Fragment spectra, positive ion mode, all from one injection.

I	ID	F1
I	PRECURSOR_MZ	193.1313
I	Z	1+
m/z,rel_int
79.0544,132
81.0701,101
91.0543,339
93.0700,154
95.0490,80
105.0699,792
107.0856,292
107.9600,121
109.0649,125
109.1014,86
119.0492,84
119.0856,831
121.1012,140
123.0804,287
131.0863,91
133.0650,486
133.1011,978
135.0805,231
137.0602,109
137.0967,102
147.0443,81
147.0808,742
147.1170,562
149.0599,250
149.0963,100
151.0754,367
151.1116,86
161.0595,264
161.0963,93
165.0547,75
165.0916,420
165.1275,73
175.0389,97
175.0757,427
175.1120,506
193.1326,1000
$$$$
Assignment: Low-mass fragments fit 109.1014 C8H13+, 81.0701 C6H9+. Formula: undetermined. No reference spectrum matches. Observed at 330 s.

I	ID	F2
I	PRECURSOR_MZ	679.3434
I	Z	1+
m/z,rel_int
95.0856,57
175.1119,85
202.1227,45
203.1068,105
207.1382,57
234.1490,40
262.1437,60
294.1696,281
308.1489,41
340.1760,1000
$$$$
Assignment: Likely formula C17H25NO6 ([2M+H]+, ion C34H51N2O12+). This ion alone may not settle the call. Estimated probability 0.74. Observed at 309 s.
Peak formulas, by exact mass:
340.1760 = C17H26NO6+
308.1489 = C16H22NO5+
294.1696 = C16H24NO4+
262.1437 = C15H20NO3+
234.1490 = C14H20NO2+
207.1382 = C13H19O2+
203.1068 = C13H15O2+
202.1227 = C13H16NO+
175.1119 = C12H15O+
95.0856 = C7H11+

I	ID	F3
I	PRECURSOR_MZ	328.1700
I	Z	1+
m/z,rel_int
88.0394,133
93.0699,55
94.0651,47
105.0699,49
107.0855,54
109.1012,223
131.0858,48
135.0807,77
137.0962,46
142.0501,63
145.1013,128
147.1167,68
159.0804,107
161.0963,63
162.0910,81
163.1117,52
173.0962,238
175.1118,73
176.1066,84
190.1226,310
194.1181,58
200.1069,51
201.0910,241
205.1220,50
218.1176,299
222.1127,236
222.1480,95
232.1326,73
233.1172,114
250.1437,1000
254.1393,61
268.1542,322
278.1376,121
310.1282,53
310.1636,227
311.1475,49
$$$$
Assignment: Low-mass fragments fit 163.1117 C11H15O+, 147.1167 C11H15+, 142.0501 C6H8NO3+, 135.0807 C9H11O+, 109.1012 C8H13+, 107.0855 C8H11+, 93.0699 C7H9+, 88.0394 C3H6NO2+. Formula: undetermined. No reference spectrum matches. Observed at 283 s.

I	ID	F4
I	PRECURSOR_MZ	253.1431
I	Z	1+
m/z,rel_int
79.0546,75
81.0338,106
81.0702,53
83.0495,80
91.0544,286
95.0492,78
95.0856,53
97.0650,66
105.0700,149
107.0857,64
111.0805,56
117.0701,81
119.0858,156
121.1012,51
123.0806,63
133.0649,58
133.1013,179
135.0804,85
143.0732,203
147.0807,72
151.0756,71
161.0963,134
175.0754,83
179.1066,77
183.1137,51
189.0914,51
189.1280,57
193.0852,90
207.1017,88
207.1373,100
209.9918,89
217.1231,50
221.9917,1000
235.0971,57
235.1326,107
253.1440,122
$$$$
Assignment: Likely formula C14H20O4 ([M+H]+, ion C14H21O4+). Estimated probability 0.91. Observed at 308 s.
Peak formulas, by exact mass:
253.1440 = C14H21O4+ (precursor)
235.1326 = C14H19O3+
217.1231 = C14H17O2+
207.1373 = C13H19O2+
207.1017 = C12H15O3+
193.0852 = C11H13O3+
189.1280 = C13H17O+
189.0914 = C12H13O2+
179.1066 = C11H15O2+
175.0754 = C11H11O2+
161.0963 = C11H13O+
151.0756 = C9H11O2+
147.0807 = C10H11O+
135.0804 = C9H11O+
133.1013 = C10H13+
133.0649 = C9H9O+
123.0806 = C8H11O+
121.1012 = C9H13+
119.0858 = C9H11+
117.0701 = C9H9+
111.0805 = C7H11O+
107.0857 = C8H11+
105.0700 = C8H9+
97.0650 = C6H9O+
95.0856 = C7H11+
95.0492 = C6H7O+
91.0544 = C7H7+
83.0495 = C5H7O+
81.0702 = C6H9+
81.0338 = C5H5O+
79.0546 = C6H7+

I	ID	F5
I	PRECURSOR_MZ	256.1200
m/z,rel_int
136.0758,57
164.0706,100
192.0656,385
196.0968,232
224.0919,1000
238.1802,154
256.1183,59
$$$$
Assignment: Probably not a sample metabolite as such: calcium adduct ion, CaC9H23NO3Na+. Estimated probability 0.58. Observed at 281 s.

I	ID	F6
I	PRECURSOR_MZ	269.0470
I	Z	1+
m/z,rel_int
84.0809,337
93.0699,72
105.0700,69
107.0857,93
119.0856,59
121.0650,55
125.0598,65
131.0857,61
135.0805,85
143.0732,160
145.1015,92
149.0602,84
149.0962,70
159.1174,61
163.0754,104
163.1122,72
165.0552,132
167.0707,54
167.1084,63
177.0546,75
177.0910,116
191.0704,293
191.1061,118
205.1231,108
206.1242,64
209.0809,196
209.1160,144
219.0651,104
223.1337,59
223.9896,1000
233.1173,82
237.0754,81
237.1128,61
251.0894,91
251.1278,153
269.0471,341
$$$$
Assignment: Precursor loses C2H7N to 223.9896. Low-mass fragments fit 167.0707 C9H11O3+, 149.0962 C10H13O+, 135.0805 C9H11O+, 131.0857 C10H11+, 125.0598 C7H9O2+, 121.0650 C8H9O+, 119.0856 C9H11+, 107.0857 C8H11+, 105.0700 C8H9+, 93.0699 C7H9+. Formula: undetermined. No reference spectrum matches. Observed at 318 s.

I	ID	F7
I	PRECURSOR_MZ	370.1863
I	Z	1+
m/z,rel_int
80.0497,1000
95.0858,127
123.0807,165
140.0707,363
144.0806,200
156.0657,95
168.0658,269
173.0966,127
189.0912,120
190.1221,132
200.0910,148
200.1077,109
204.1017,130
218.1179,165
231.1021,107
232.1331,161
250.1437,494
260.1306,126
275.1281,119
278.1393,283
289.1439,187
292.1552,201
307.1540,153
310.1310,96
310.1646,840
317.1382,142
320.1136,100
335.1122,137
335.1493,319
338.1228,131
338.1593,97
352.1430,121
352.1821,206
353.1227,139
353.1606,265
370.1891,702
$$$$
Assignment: Precursor loses NH3 to 353.1606, H2O + NH3 to 335.1493, C2H4O2 to 310.1646, C6H12O6 to 190.1221. Formula candidates: C18H28NO7+, score 0.87. Assuming C18H28NO7+: peaks explained: 353.1606 C18H25O7+, 338.1593 C17H24NO6+, 335.1493 C18H23O6+, 317.1382 C18H21O5+, 310.1646 C16H24NO5+, 307.1540 C17H23O5+, 292.1552 C16H22NO4+, 289.1439 C17H21O4+, 278.1393 C15H20NO4+, 275.1281 C16H19O4+, 250.1437 C14H20NO3+, 232.1331 C14H18NO2+, 218.1179 C13H16NO2+, 204.1017 C12H14NO2+, 200.1077 C13H14NO+, 200.0910 C9H14NO4+, 190.1221 C12H16NO+, 189.0912 C12H13O2+, 173.0966 C12H13O+, 168.0658 C8H10NO3+, 156.0657 C7H10NO3+, 123.0807 C8H11O+, 95.0858 C7H11+. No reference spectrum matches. Observed at 315 s.

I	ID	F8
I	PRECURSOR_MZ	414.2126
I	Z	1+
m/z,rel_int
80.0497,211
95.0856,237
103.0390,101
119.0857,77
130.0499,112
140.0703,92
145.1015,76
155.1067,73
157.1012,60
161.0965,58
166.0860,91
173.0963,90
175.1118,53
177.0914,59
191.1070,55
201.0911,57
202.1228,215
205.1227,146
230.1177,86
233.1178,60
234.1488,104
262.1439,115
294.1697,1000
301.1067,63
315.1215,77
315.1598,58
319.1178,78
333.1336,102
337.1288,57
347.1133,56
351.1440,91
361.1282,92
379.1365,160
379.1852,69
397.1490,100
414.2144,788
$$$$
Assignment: Precursor loses C6H12O6 to 234.1488. Formula candidates: C20H32NO8+, score 0.67. Assuming C20H32NO8+: peaks explained: 351.1440 C18H23O7+, 337.1288 C17H21O7+, 333.1336 C18H21O6+, 319.1178 C17H19O6+, 315.1598 C19H23O4+, 301.1067 C17H17O5+, 294.1697 C16H24NO4+, 262.1439 C15H20NO3+, 234.1488 C14H20NO2+, 233.1178 C14H17O3+, 205.1227 C13H17O2+, 202.1228 C13H16NO+, 201.0911 C13H13O2+, 191.1070 C12H15O2+, 177.0914 C11H13O2+, 175.1118 C12H15O+, 173.0963 C12H13O+, 166.0860 C9H12NO2+, 161.0965 C11H13O+, 155.1067 C9H15O2+, 119.0857 C9H11+, 103.0390 C4H7O3+, 95.0856 C7H11+. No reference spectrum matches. Observed at 304 s.

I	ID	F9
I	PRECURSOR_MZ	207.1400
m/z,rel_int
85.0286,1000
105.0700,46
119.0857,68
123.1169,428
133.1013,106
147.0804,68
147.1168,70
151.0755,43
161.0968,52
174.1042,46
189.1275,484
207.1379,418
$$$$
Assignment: Likely formula C13H18O2 ([M+H]+, ion C13H19O2+). Estimated probability 0.73. Observed at 310 s.
Peak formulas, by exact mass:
207.1379 = C13H19O2+ (precursor)
189.1275 = C13H17O+
161.0968 = C11H13O+
151.0755 = C9H11O2+
147.1168 = C11H15+
147.0804 = C10H11O+
133.1013 = C10H13+
123.1169 = C9H15+
119.0857 = C9H11+
105.0700 = C8H9+
85.0286 = C4H5O2+

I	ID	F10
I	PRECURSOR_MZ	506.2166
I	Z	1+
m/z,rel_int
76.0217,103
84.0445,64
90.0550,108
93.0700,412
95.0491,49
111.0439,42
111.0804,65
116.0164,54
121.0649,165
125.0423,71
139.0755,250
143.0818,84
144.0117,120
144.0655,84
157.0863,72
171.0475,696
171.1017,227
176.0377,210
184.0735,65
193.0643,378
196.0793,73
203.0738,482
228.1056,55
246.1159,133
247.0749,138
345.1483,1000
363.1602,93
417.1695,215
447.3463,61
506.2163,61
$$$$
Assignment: Formula candidates: C21H36N3O9S+, score 0.52. Top candidate: [M+H]+ of C21H35N3O9S. Assuming C21H36N3O9S+: peaks explained: 417.1695 C18H29N2O7S+, 345.1483 C15H25N2O5S+, 246.1159 C11H20NO3S+, 228.1056 C11H18NO2S+, 203.0738 C9H15O3S+, 196.0793 C10H14NOS+, 176.0377 C6H10NO3S+, 171.1017 C9H15O3+, 171.0475 C8H11O2S+, 144.0655 C6H10NO3+, 144.0117 C5H6NO2S+, 143.0818 C6H11N2O2+, 139.0755 C8H11O2+, 125.0423 C7H9S+, 121.0649 C8H9O+, 116.0164 C4H6NOS+, 111.0804 C7H11O+, 111.0439 C6H7O2+, 95.0491 C6H7O+, 93.0700 C7H9+, 90.0550 C3H8NO2+, 84.0445 C4H6NO+, 76.0217 C2H6NS+. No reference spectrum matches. Observed at 285 s.

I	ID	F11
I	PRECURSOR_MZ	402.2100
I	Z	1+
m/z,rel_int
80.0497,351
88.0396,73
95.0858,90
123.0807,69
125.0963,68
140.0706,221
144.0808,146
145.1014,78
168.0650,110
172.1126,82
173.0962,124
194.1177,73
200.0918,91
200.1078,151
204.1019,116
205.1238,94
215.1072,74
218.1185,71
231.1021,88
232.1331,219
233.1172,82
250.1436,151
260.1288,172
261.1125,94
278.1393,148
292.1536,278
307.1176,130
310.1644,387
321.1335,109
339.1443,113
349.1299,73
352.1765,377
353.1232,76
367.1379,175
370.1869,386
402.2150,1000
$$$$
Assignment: Low-mass fragments fit 172.1126 C12H14N+, 144.0808 C10H10N+, 140.0706 C7H10NO2+, 125.0963 C8H13O+, 123.0807 C8H11O+, 95.0858 C7H11+, 88.0396 C3H6NO2+, 80.0497 C5H6N+. Formula: undetermined. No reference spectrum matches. Observed at 314 s.

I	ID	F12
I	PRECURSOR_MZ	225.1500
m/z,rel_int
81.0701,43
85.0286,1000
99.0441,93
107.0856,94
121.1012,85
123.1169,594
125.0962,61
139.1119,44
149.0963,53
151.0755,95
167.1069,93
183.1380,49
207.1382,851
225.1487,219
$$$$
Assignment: Low-mass fragments fit 167.1069 C10H15O2+, 151.0755 C9H11O2+, 149.0963 C10H13O+, 125.0962 C8H13O+, 123.1169 C9H15+, 121.1012 C9H13+, 107.0856 C8H11+, 99.0441 C5H7O2+, 85.0286 C4H5O2+. Formula: undetermined. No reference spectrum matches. Observed at 309 s.

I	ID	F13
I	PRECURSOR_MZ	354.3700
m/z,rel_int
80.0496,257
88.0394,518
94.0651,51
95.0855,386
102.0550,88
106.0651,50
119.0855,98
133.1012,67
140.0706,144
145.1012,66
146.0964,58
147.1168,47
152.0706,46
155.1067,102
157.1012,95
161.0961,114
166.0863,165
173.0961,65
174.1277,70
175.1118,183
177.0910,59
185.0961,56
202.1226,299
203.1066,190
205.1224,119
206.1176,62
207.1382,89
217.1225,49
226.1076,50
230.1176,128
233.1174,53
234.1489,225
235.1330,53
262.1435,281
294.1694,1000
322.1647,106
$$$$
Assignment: Low-mass fragments fit 146.0964 C10H12N+, 140.0706 C7H10NO2+, 133.1012 C10H13+, 119.0855 C9H11+, 106.0651 C7H8N+, 102.0550 C4H8NO2+, 95.0855 C7H11+, 94.0651 C6H8N+, 88.0394 C3H6NO2+, 80.0496 C5H6N+. Formula: undetermined. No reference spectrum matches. Observed at 339 s.

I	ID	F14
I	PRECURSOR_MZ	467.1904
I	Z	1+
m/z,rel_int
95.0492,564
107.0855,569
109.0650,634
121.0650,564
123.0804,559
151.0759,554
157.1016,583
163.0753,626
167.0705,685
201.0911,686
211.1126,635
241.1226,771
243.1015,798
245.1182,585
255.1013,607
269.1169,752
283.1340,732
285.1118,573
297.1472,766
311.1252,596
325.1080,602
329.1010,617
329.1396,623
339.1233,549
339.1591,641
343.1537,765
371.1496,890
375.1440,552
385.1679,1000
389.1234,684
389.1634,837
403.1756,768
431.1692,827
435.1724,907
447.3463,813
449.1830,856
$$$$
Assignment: Ion formula probably C23H31O10+. Estimated probability 0.84. Observed at 336 s.
Peak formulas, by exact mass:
431.1692 = C23H27O8+
403.1756 = C22H27O7+
389.1234 = C20H21O8+
375.1440 = C20H23O7+
371.1496 = C21H23O6+
343.1537 = C20H23O5+
339.1591 = C21H23O4+
339.1233 = C20H19O5+
329.1396 = C19H21O5+
285.1118 = C17H17O4+
269.1169 = C17H17O3+
255.1013 = C16H15O3+
245.1182 = C15H17O3+
243.1015 = C15H15O3+
241.1226 = C16H17O2+
211.1126 = C15H15O+
201.0911 = C13H13O2+
167.0705 = C9H11O3+
163.0753 = C10H11O2+
151.0759 = C9H11O2+
123.0804 = C8H11O+
121.0650 = C8H9O+
109.0650 = C7H9O+
107.0855 = C8H11+
95.0492 = C6H7O+

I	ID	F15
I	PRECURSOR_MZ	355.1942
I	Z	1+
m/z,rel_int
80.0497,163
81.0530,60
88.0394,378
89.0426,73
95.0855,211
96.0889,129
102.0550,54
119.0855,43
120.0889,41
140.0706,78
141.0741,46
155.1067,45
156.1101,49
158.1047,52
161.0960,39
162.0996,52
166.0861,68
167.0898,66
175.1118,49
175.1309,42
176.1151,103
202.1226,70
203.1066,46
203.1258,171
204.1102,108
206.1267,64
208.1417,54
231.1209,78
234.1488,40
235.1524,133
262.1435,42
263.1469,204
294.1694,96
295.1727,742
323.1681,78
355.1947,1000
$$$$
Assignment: Precursor loses CH4O to 323.1681, C2H4O2 to 295.1727. Low-mass fragments fit 155.1067 C9H15O2+, 140.0706 C7H10NO2+, 119.0855 C9H11+, 102.0550 C4H8NO2+, 95.0855 C7H11+, 88.0394 C3H6NO2+, 80.0497 C5H6N+. Formula: undetermined. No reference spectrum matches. Observed at 339 s.

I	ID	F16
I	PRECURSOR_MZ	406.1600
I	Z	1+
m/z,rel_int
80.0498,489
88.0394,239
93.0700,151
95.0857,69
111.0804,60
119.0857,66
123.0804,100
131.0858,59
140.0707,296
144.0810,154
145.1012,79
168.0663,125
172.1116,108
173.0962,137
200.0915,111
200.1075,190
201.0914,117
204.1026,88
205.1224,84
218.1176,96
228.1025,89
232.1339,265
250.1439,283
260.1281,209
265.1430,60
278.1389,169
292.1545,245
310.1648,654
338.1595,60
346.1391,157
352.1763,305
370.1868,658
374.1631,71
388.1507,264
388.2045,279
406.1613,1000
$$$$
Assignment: Precursor loses H2O to 388.1507, C2H4O2 to 346.1391. Low-mass fragments fit 172.1116 C12H14N+, 144.0810 C10H10N+, 140.0707 C7H10NO2+, 131.0858 C10H11+, 123.0804 C8H11O+, 119.0857 C9H11+, 111.0804 C7H11O+, 95.0857 C7H11+, 93.0700 C7H9+, 88.0394 C3H6NO2+, 80.0498 C5H6N+. Formula: undetermined. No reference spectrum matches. Observed at 332 s.

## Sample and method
Source given for the study: environmental samples
MS platform: Q Exactive
Latitude and longitude as deposited: 34.85 N, 121.55 W
Method: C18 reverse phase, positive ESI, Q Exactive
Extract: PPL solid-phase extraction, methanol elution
Material: seawater dissolved organic matter
Title: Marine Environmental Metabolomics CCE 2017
